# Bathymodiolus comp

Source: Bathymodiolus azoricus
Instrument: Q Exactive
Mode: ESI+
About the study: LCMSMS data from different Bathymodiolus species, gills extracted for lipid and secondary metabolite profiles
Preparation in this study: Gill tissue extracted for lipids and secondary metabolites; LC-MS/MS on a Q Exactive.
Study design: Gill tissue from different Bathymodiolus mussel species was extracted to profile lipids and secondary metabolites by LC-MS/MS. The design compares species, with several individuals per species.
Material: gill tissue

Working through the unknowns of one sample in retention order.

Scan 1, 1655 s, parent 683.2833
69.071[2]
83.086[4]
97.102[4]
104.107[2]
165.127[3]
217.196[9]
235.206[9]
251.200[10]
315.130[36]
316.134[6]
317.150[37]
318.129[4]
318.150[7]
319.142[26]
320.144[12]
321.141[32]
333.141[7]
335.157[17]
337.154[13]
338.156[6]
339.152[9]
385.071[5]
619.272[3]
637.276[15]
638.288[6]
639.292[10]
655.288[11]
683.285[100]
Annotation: Low-mass fragments fit 104.107 C5H14NO+, 97.102 C7H13+, 83.086 C6H11+. No confident formula. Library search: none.

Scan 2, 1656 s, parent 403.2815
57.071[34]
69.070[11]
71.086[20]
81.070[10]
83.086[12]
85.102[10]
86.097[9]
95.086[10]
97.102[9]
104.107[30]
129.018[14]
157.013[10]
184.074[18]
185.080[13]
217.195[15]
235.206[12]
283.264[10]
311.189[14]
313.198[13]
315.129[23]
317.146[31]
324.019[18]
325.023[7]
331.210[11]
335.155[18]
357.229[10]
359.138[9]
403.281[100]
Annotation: Low-mass fragments fit 104.107 C5H14NO+, 97.102 C7H13+, 95.086 C7H11+, 86.097 C5H12N+, 85.102 C6H13+, 83.086 C6H11+, 81.070 C6H9+, 71.086 C5H11+, 69.070 C5H9+, 57.071 C4H9+. Commonly read as 104.107 (choline), though other structures fit. No confident formula. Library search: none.

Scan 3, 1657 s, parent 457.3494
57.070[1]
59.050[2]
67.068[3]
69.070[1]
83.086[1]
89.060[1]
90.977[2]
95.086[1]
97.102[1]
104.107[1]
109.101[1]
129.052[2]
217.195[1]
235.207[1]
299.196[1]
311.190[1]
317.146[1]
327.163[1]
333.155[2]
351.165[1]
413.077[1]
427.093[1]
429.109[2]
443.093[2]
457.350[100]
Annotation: Low-mass fragments fit 109.101 C8H13+, 104.107 C5H14NO+, 97.102 C7H13+, 95.086 C7H11+, 89.060 C4H9O2+, 83.086 C6H11+, 69.070 C5H9+, 59.050 C3H7O+, 57.070 C4H9+. Commonly read as 104.107 (choline), 89.060 (polyethylene glycol unit), though other structures fit. No confident formula. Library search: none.
